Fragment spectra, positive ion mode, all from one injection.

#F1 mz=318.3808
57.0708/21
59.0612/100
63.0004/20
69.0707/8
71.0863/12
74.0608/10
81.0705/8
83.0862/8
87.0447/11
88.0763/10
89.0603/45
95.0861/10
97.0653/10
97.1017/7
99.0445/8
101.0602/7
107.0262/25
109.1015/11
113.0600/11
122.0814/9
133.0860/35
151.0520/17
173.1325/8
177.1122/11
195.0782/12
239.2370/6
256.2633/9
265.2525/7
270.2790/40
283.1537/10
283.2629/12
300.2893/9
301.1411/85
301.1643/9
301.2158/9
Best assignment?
Fragments with one fitting formula: 113.0600 C6H9O2+, 109.1015 C8H13+, 101.0602 C5H9O2+, 99.0445 C5H7O2+, 97.1017 C7H13+, 97.0653 C6H9O+, 95.0861 C7H11+, 89.0603 C4H9O2+, 88.0763 C4H10NO+, 87.0447 C4H7O2+, 83.0862 C6H11+, 81.0705 C6H9+, 74.0608 C3H8NO+, 71.0863 C5H11+, 69.0707 C5H9+, 59.0612 C2H7N2+. Commonly read as 89.0603 (polyethylene glycol unit), though other structures fit. Energy setting: 25.

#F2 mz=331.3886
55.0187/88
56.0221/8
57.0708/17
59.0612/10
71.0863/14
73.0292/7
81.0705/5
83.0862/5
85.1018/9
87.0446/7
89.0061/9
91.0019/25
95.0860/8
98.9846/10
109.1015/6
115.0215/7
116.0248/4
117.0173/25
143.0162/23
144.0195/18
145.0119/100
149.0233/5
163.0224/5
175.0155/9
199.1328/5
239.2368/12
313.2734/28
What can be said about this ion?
Fragments with one fitting formula: 109.1015 C8H13+, 95.0860 C7H11+, 87.0446 C4H7O2+, 85.1018 C6H13+, 83.0862 C6H11+, 81.0705 C6H9+, 73.0292 C3H5O2+, 71.0863 C5H11+, 59.0612 C2H7N2+, 57.0708 C4H9+. Energy setting: 25.

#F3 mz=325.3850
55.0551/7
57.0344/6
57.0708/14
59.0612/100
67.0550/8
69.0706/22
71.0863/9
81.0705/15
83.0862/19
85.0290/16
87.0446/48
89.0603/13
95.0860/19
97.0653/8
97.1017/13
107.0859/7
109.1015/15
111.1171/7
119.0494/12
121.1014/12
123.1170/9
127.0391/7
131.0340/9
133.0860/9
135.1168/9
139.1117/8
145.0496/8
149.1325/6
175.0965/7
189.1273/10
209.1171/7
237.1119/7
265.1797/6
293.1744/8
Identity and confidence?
Fragments with one fitting formula: 111.1171 C8H15+, 109.1015 C8H13+, 107.0859 C8H11+, 97.1017 C7H13+, 97.0653 C6H9O+, 95.0860 C7H11+, 89.0603 C4H9O2+, 87.0446 C4H7O2+, 85.0290 C4H5O2+, 83.0862 C6H11+, 81.0705 C6H9+, 71.0863 C5H11+, 69.0706 C5H9+, 67.0550 C5H7+, 59.0612 C2H7N2+, 57.0344 C3H5O+. Energy setting: 25.

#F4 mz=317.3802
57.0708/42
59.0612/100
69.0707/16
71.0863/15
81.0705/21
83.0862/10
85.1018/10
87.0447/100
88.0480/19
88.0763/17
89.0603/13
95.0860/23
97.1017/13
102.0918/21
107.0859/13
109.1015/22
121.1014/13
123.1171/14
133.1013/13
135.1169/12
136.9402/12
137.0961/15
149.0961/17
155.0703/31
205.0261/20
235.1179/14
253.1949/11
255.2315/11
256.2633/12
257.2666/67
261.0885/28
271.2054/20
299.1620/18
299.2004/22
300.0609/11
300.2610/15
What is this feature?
Fragments with one fitting formula: 109.1015 C8H13+, 107.0859 C8H11+, 102.0918 C5H12NO+, 97.1017 C7H13+, 95.0860 C7H11+, 89.0603 C4H9O2+, 88.0763 C4H10NO+, 87.0447 C4H7O2+, 85.1018 C6H13+, 83.0862 C6H11+, 81.0705 C6H9+, 71.0863 C5H11+, 69.0707 C5H9+, 59.0612 C2H7N2+. Energy setting: 25.

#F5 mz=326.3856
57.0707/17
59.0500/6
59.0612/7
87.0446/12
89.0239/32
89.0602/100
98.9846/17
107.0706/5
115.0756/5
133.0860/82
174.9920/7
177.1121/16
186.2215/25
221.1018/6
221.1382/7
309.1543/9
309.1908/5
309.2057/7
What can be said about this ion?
Fragments with one fitting formula: 107.0706 C4H11O3+, 89.0602 C4H9O2+, 89.0239 C3H5O3+, 87.0446 C4H7O2+, 59.0612 C2H7N2+, 59.0500 C3H7O+, 57.0707 C4H9+. Commonly read as 89.0602 (polyethylene glycol unit), though other structures fit. Energy setting: 25.

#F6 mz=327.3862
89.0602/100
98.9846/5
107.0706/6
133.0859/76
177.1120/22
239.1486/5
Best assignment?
Fragments with one fitting formula: 107.0706 C4H11O3+, 89.0602 C4H9O2+. Commonly read as 89.0602 (polyethylene glycol unit), though other structures fit. Energy setting: 25.

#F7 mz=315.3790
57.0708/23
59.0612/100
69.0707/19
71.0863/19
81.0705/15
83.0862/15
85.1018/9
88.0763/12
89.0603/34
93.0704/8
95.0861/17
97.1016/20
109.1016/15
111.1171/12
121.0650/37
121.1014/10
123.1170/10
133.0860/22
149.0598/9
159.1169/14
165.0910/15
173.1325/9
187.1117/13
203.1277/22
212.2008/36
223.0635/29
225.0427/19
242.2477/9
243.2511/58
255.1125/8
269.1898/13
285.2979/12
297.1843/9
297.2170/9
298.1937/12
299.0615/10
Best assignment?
Fragments with one fitting formula: 111.1171 C8H15+, 109.1016 C8H13+, 97.1016 C7H13+, 95.0861 C7H11+, 93.0704 C7H9+, 89.0603 C4H9O2+, 88.0763 C4H10NO+, 85.1018 C6H13+, 83.0862 C6H11+, 81.0705 C6H9+, 71.0863 C5H11+, 69.0707 C5H9+, 59.0612 C2H7N2+. Commonly read as 89.0603 (polyethylene glycol unit), though other structures fit. Energy setting: 25.

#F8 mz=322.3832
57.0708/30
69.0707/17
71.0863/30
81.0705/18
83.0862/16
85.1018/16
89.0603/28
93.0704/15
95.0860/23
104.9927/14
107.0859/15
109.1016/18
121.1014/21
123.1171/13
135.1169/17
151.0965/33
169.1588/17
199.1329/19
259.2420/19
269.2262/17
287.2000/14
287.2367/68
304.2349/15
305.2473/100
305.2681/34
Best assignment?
Fragments with one fitting formula: 109.1016 C8H13+, 107.0859 C8H11+, 95.0860 C7H11+, 93.0704 C7H9+, 89.0603 C4H9O2+, 85.1018 C6H13+, 83.0862 C6H11+, 81.0705 C6H9+, 71.0863 C5H11+, 69.0707 C5H9+, 57.0708 C4H9+. Commonly read as 89.0603 (polyethylene glycol unit), though other structures fit. Energy setting: 25.

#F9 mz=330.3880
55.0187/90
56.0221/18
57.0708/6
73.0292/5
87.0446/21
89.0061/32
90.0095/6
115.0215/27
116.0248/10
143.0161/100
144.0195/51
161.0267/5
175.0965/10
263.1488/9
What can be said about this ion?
Fragments with one fitting formula: 87.0446 C4H7O2+, 73.0292 C3H5O2+. Energy setting: 25.

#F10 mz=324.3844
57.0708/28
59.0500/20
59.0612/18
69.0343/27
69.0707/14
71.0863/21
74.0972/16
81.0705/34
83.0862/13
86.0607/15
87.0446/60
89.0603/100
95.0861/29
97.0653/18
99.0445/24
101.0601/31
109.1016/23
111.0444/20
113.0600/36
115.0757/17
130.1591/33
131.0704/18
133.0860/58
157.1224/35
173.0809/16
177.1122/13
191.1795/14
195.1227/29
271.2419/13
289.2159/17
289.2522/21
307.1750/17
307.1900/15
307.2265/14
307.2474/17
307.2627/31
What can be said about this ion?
Fragments with one fitting formula: 111.0444 C6H7O2+, 109.1016 C8H13+, 101.0601 C5H9O2+, 99.0445 C5H7O2+, 97.0653 C6H9O+, 95.0861 C7H11+, 89.0603 C4H9O2+, 87.0446 C4H7O2+, 86.0607 C4H8NO+, 83.0862 C6H11+, 81.0705 C6H9+, 74.0972 C4H12N+, 71.0863 C5H11+, 69.0707 C5H9+, 69.0343 C4H5O+, 59.0612 C2H7N2+, 59.0500 C3H7O+. Commonly read as 89.0603 (polyethylene glycol unit), though other structures fit. Energy setting: 25.

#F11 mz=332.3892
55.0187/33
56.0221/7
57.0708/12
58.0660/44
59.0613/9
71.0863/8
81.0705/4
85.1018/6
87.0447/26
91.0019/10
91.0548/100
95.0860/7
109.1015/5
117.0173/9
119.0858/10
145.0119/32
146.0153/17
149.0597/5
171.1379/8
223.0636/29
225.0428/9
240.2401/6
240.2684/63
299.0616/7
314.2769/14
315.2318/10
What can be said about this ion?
Fragments with one fitting formula: 109.1015 C8H13+, 95.0860 C7H11+, 91.0548 C7H7+, 87.0447 C4H7O2+, 85.1018 C6H13+, 71.0863 C5H11+, 59.0613 C2H7N2+. Commonly read as 91.0548 (benzyl or tropylium), though other structures fit. Energy setting: 25.

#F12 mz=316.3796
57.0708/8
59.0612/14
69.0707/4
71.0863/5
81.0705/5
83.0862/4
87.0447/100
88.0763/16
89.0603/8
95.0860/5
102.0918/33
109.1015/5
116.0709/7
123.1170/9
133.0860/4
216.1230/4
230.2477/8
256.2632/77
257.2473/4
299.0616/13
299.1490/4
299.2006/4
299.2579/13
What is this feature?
Fragments with one fitting formula: 109.1015 C8H13+, 102.0918 C5H12NO+, 95.0860 C7H11+, 89.0603 C4H9O2+, 88.0763 C4H10NO+, 87.0447 C4H7O2+, 81.0705 C6H9+, 71.0863 C5H11+, 59.0612 C2H7N2+. Energy setting: 25.

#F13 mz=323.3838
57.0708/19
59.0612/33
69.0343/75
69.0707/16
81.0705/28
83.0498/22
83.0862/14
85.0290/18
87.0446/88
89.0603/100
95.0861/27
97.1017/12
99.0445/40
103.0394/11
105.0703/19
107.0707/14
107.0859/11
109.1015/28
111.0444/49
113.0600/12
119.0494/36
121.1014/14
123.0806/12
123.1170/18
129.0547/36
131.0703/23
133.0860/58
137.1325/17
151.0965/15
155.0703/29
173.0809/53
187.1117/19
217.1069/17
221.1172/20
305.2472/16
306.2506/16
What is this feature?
Fragments with one fitting formula: 111.0444 C6H7O2+, 109.1015 C8H13+, 107.0859 C8H11+, 107.0707 C4H11O3+, 105.0703 C8H9+, 103.0394 C4H7O3+, 99.0445 C5H7O2+, 97.1017 C7H13+, 95.0861 C7H11+, 89.0603 C4H9O2+, 87.0446 C4H7O2+, 85.0290 C4H5O2+, 83.0862 C6H11+, 83.0498 C5H7O+, 81.0705 C6H9+, 69.0707 C5H9+, 69.0343 C4H5O+, 59.0612 C2H7N2+. Commonly read as 89.0603 (polyethylene glycol unit), though other structures fit. Energy setting: 25.

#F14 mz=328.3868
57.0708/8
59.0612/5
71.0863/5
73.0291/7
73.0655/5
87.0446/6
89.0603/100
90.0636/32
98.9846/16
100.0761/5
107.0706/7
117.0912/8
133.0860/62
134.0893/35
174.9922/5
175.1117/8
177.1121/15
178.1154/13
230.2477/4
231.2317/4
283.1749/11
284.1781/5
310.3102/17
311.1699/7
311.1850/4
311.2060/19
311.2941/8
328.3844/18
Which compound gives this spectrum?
Fragments with one fitting formula: 107.0706 C4H11O3+, 89.0603 C4H9O2+, 87.0446 C4H7O2+, 73.0655 C4H9O+, 73.0291 C3H5O2+, 57.0708 C4H9+. Commonly read as 89.0603 (polyethylene glycol unit), though other structures fit. Energy setting: 25.

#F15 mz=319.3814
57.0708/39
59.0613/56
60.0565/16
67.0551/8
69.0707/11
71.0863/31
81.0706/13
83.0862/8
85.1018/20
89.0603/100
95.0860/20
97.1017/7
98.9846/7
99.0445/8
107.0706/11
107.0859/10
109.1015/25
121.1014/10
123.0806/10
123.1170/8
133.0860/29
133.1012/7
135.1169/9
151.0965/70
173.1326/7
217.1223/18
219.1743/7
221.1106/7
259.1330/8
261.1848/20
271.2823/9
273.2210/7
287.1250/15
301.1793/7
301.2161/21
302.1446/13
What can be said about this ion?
Fragments with one fitting formula: 109.1015 C8H13+, 107.0859 C8H11+, 107.0706 C4H11O3+, 99.0445 C5H7O2+, 97.1017 C7H13+, 95.0860 C7H11+, 89.0603 C4H9O2+, 85.1018 C6H13+, 83.0862 C6H11+, 81.0706 C6H9+, 71.0863 C5H11+, 69.0707 C5H9+, 67.0551 C5H7+, 59.0613 C2H7N2+. Commonly read as 89.0603 (polyethylene glycol unit), though other structures fit. Energy setting: 25.

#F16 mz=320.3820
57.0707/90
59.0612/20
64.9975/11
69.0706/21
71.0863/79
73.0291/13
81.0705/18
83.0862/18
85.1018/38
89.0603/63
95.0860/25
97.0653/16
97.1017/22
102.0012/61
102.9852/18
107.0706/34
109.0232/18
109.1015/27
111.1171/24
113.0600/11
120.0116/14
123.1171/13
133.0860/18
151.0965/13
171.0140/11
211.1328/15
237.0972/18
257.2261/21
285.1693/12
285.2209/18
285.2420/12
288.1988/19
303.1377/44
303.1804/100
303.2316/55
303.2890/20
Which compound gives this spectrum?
Fragments with one fitting formula: 113.0600 C6H9O2+, 111.1171 C8H15+, 109.1015 C8H13+, 107.0706 C4H11O3+, 97.1017 C7H13+, 97.0653 C6H9O+, 95.0860 C7H11+, 89.0603 C4H9O2+, 85.1018 C6H13+, 83.0862 C6H11+, 81.0705 C6H9+, 73.0291 C3H5O2+, 71.0863 C5H11+, 69.0706 C5H9+, 59.0612 C2H7N2+, 57.0707 C4H9+. Commonly read as 89.0603 (polyethylene glycol unit), though other structures fit. Energy setting: 25.

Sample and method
Sample origin: Mus musculus
Mass spectrometer: Thermo Q Exactive Plus Orbitrap
Sample: material: liver; treatment: 500 nm polystyrene microplastic; dose: 100 mg/kg body weight weekly; time: 12 weeks; chromatography: None (Direct infusion); condition: 500 nm
Study: Investigation of Hepatic Lipid Alterations Following and Nanoplastic-Ingestion
